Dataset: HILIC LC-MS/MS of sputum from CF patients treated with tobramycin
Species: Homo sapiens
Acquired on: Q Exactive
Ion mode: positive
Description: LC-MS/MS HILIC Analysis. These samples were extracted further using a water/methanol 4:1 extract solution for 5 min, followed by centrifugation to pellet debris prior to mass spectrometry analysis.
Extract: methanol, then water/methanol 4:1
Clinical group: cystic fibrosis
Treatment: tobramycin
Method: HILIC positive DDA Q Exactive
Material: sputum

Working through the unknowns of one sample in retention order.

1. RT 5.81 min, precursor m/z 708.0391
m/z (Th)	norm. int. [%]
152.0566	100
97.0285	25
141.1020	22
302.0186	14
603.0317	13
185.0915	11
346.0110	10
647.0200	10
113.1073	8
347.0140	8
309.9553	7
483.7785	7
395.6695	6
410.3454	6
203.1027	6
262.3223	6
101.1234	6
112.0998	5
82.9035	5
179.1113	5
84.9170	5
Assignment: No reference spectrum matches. No formula scored well. Small ions: 141.1020 C7H13N2O+, 113.1073 C6H13N2+, 97.0285 C5H5O2+.

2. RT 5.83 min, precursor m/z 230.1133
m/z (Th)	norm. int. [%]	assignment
230.1136	100	C9H16N3O4+ (precursor)
159.0766	7	C6H11N2O3+ (loss of C3H5NO)
184.1083	4	C8H14N3O2+ (loss of CH2O2)
115.0866	3	C5H11N2O+
Assignment: C9H16N3O4+; most likely C9H15N3O4 as [M+H]+. No structure assigned. Estimated probability 0.82.
Ranked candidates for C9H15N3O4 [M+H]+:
- C=C(NC(=O)C(C)N)C(=O)NC(C)C(=O)O (in silico) 0.08
- CC1NC(=O)C(C)NC(=O)C(CO)NC1=O (in silico) 0.03
- other 0.89

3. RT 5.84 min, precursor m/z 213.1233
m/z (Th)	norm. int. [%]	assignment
213.1236	100	C10H17N2O3+ (precursor)
116.0706	91	C5H10NO2+ (loss of C5H7NO)
100.1119	76	C6H14N+
169.1698	20
98.0964	18	C6H12N+
88.0757	16	C4H10NO+
146.0297	16
126.1277	6	C8H16N+ (loss of C2HNO3)
173.0929	5	C7H13N2O3+ (loss of C3H4)
83.9591	4
109.0561	4
Assignment: C10H17N2O3+; most likely C10H16N2O3 as [M+H]+. No structure assigned. Class: Carboxylic acids and derivatives. Estimated probability 0.72.
Ranked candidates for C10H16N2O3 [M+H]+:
- Pro-Pro, O=C(O)C1CCCN1C(=O)C1CCCN1 0.45
- other 0.55
